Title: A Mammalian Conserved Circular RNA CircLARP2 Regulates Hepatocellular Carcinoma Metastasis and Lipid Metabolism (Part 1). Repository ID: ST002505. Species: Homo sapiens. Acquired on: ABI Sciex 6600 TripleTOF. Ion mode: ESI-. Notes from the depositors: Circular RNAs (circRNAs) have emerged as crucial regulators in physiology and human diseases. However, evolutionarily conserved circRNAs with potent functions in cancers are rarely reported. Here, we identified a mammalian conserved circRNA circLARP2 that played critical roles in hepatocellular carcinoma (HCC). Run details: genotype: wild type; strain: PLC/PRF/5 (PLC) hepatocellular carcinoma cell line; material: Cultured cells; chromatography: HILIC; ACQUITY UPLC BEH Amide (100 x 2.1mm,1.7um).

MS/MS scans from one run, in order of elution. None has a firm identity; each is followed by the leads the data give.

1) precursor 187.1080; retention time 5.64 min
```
41.9998,75 = CNO-
57.0348,25 = C3H5O-
58.0334,25
97.0756,25
123.0813,25
125.0910,50
145.0986,100 = C6H13N2O2- loss of C2H2O
```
Tentatively N-alpha-acetyllysine, CC(=O)NC(CCCCN)C(=O)O (C8H16N2O3, [M-H]-).
Possible structures for C8H16N2O3 [M-H]- (probability): N-alpha-acetyllysine, CC(=O)NC(CCCCN)C(=O)O, p=0.66; other, p=0.34

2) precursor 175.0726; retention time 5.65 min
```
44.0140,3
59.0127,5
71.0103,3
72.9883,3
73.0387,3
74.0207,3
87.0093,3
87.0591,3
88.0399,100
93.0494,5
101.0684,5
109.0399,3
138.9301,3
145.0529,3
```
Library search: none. Ranked ion formulas (unconfirmed): C6H11N2O4- (score 0.63, explains 52%). Top candidate: [M-H]- of C6H12N2O4. Assuming C6H11N2O4-: fragments: 88.0399 C3H6NO2-, 59.0127 C2H3O2-.

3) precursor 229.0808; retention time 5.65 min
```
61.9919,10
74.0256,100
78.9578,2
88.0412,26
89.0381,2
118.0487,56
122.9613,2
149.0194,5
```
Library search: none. No formula scored well. Small ions: 88.0412 C3H6NO2-, 74.0256 C2H4NO2-. Often a marker: 74.0256 (glycinate); isomers are possible.

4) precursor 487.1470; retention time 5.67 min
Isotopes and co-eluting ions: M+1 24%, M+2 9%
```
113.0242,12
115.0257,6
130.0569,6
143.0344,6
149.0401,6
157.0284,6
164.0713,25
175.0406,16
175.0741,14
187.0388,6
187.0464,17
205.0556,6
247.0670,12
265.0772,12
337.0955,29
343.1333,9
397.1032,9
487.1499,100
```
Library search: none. Ranked ion formulas (unconfirmed): C22H23N4O9- (score 0.09, explains 88%). Small ions: 113.0242 C5H5O3-. Often a marker: 113.0242 (hexuronic acid or hexose fragment); isomers are possible.

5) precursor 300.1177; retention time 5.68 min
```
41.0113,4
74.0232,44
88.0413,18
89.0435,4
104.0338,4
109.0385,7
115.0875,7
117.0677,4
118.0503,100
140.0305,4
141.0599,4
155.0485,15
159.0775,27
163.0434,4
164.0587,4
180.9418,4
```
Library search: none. No formula scored well. Small ions: 118.0503 C4H8NO3-, 115.0875 C5H11N2O-, 88.0413 C3H6NO2-.

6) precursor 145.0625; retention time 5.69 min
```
56.9977,100 = C2HO2- loss of C3H8N2O
60.9892,50
```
Likely formula C5H10N2O3 ([M-H]-, ion C5H9N2O3-). A better scan would help confirm this.

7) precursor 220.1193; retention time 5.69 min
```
59.0149,100 = C2H3O2-
61.9897,2
71.0175,3
72.9896,2
74.0244,3
75.0069,5
75.0154,2
118.0503,5 = C4H8NO3-
135.0246,2
146.0854,3
205.1220,2
```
Likely formula C9H19NO5 ([M-H]-, ion C9H18NO5-).

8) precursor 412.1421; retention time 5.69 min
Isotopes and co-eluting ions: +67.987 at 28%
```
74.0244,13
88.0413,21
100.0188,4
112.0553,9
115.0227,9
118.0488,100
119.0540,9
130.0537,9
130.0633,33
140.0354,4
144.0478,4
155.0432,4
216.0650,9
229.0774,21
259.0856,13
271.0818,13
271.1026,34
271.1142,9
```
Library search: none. No formula scored well. Small ions: 88.0413 C3H6NO2-, 74.0244 C2H4NO2-.

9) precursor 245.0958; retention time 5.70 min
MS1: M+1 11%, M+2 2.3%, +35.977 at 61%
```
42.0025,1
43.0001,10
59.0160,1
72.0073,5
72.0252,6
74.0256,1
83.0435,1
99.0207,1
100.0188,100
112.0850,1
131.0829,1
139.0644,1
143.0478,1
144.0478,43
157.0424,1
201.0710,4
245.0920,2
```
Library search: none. Ranked ion formulas (unconfirmed): C10H17N2O3S- (score 0.38, explains 61%).

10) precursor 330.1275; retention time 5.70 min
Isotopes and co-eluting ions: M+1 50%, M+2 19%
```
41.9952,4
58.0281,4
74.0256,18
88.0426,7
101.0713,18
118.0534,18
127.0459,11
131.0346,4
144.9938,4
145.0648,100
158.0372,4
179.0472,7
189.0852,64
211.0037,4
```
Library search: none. No formula scored well. Mass differences fit C8H13NO5 to 127.0459. Small ions: 101.0713 C4H9N2O-, 74.0256 C2H4NO2-. Often a marker: 74.0256 (glycinate); isomers are possible.

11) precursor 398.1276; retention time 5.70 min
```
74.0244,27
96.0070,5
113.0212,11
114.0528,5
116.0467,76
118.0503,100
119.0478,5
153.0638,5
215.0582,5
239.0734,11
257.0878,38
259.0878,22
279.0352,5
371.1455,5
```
Likely magnesium adduct ion: MgC12H23N4O8Na-.

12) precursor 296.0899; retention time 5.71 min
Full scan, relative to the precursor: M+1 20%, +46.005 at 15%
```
72.9907,5
74.0244,80 = C2H4NO2-
87.0133,5
93.0440,3
94.0469,3
109.0385,27
111.0535,3
118.0488,94
137.0370,8
154.0597,3
155.0484,100 = C9H5N3-•
177.0260,3
```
Tentative composition C12H14N3O6-. Another ion of the same compound would help confirm this.

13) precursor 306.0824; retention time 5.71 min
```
59.0106,3
74.0208,3
75.0093,15 = C2H3O3-
85.0272,3
99.0123,3
101.0261,3
109.0370,6
109.0459,3
118.0503,12 = C4H8NO3-
119.0371,3
129.0205,9
129.0317,3
137.0337,6
147.0329,6
155.0397,9
165.0410,100 = C5H9O6-
187.1060,3
```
Tentative composition C11H16NO9-. Possibly formed in the source.

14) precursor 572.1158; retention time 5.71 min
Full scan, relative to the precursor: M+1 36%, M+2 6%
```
111.0194,3 = C4H3N2O2-
114.0197,2 = C4H4NO3-
134.0434,38
186.0887,4
192.9887,3
211.0057,13
314.1470,31
323.0328,11
328.0475,32
427.2281,4
429.1792,13
437.0630,29
460.0805,3
473.2082,8
474.2021,3
529.1157,3
542.2607,3
572.1158,100 = precursor
```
Likely formula C19H24N7O12P ([M-H]-, ion C19H23N7O12P-).
Possible structures for C19H24N7O12P [M-H]- (probability): Nc1ncnc2c1ncn2C1OC(CO)C(OP(=O)(O)OCC2OC(n3ccc(=O)[nH]c3=O)C(O)C2O)C1O, p=0.20; Uridylyladenosine, Nc1ncnc2c1ncn2C1OC(COP(=O)(O)OC2C(CO)OC(n3ccc(=O)[nH]c3=O)C2O)C(O)C1O, p=0.14; Nc1ncnc2c1ncn2C1OC(COP(=O)(O)OC2C(O)C(CO)OC2n2ccc(O)nc2=O)C(O)C1O, p=0.09; Nc1ncnc2c1ncn2C1OC(CO)C(O)C1OP(=O)(O)OCC1OC(n2ccc(=O)[nH]c2=O)C(O)C1O, p=0.07; Nc1ncnc2c1ncn2C1OC(COCC2OC(n3ccc(=O)[nH]c3=O)C(O)C2O)C(O)C1OP(=O)(O)O, p=0.06; other, p=0.44

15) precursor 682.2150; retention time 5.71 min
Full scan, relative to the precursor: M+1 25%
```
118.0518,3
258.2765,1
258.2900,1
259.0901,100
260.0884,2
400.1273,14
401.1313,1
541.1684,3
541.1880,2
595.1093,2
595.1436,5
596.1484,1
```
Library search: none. Ranked ion formulas (unconfirmed): C34H36NO14- (score 0.25, explains 92%).

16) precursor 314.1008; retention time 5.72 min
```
62.9626,4
72.0121,8
72.0264,4
74.0256,46 = C2H4NO2-
78.9604,51
82.0427,92
87.0093,4 = C3H3O3-
99.0081,62 = C4H3O3-
100.0216,24
110.9869,78
118.0564,68
131.0812,20 = C5H11N2O2-
138.0670,16 = C6H8N3O-
144.0444,20 = C9H6NO-
164.0425,16
173.0940,100 = C7H13N2O3-
182.0624,85
195.0713,8
```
Likely formula C12H17N3O7 ([M-H]-, ion C12H16N3O7-). Class: Purine nucleosides. A better scan would help confirm this. The spectrum may be mixed.

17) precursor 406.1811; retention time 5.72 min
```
40.0212,3
59.0149,24 = C2H3O2-
82.0389,3
83.0166,3
89.0289,9
99.0081,3
100.0370,27
100.0736,4
101.0232,4
101.0331,3
110.9898,4
118.0503,6 = C4H8NO3-
119.0371,6
141.1016,27
173.0959,4
182.0567,7 = C7H8N3O3-
185.0933,100 = C8H13N2O3-
406.1847,37 = precursor
```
Likely formula C16H29N3O9 ([M-H]-, ion C16H28N3O9-).

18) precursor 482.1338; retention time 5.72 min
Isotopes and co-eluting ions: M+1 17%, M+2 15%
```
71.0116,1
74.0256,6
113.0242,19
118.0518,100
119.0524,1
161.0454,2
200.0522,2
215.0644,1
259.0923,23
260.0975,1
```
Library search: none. Ranked ion formulas (unconfirmed): C18H28NO12S- (score 0.29, explains 96%). Small ions: 113.0242 C5H5O3-, 74.0256 C2H4NO2-. Often a marker: 113.0242 (hexuronic acid or hexose fragment); isomers are possible.

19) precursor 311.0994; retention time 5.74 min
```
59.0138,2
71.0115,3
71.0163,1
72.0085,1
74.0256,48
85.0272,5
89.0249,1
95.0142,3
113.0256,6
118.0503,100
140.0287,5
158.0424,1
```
Composition C11H19O10-; not identified further. A better scan would help confirm this. Some main peaks are unassigned, so the spectrum may be mixed.

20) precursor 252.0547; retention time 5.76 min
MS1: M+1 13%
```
46.9956,20 = CH3S-
59.0138,80 = C2H3O2-
66.0330,20
71.0163,40
74.9911,60 = C2H3OS-
74.9972,20
75.0154,40
84.0466,100 = C4H6NO-
89.0196,20
123.0081,40
128.0329,20
```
Tentative composition C8H14NO6S-. Class: Carboxylic acids and derivatives.
Possible structures for C8H15NO6S [M-H]- (probability): Ribose-cysteine, O=C(O)C1CSC(C(O)C(O)C(O)CO)N1, p=0.46; other, p=0.54

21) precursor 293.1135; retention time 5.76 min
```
72.0097,11 = C2H2NO2-
74.0256,9 = C2H4NO2-
84.0441,4
91.0529,9
99.0585,4
103.0558,9 = C8H7-
109.0400,11 = C5H5N2O-
112.0419,7
118.0504,46 = C4H8NO3-
122.0454,7 = C3H8NO4-
127.0506,73 = C5H7N2O2-
128.0329,100
130.0905,4
147.0466,44
153.1003,4
164.0713,83 = C9H10NO2-
174.0938,11
213.1031,9 = C13H13N2O- loss of CH4O4
```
Composition C14H17N2O5-; not identified further.

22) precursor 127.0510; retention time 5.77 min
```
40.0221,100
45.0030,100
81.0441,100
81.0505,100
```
Tentative composition C5H7N2O2-. A better scan would help confirm this. Some main peaks are unassigned, so the spectrum may be mixed.

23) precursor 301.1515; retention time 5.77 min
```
44.0140,2
74.0256,2
78.9591,69
87.0565,31 = C3H7N2O-
88.0400,100 = C3H6NO2-
96.9705,14
100.0202,6
113.0750,4
115.0876,12 = C5H11N2O-
124.0404,8 = C6H6NO2-
141.0683,6
144.0428,5
152.9960,48
159.0793,8
171.0096,26
186.1233,22 = C8H16N3O2-
211.1303,4
245.0481,6
```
Tentative composition C12H21N4O5-.
Possible structures for C12H22N4O5 [M-H]- (probability): CC(N)C(=O)NC(C)C(=O)NC(C)C(=O)NC(C)C(=O)O, p=0.42; Asn-Val-Ala, CC(NC(=O)C(NC(=O)C(N)CC(N)=O)C(C)C)C(=O)O, p=0.04; other, p=0.54

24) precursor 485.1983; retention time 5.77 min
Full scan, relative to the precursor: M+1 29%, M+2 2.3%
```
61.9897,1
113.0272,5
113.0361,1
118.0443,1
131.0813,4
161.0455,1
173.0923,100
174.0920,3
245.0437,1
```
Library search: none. Ranked ion formulas (unconfirmed): C18H33N2O13- (score 0.42, explains 89%).

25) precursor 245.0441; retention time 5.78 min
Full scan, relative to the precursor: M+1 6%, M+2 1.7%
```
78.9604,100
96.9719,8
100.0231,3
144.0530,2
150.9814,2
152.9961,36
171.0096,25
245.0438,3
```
Composition C6H14O8P-; not identified further. A better scan would help confirm this.
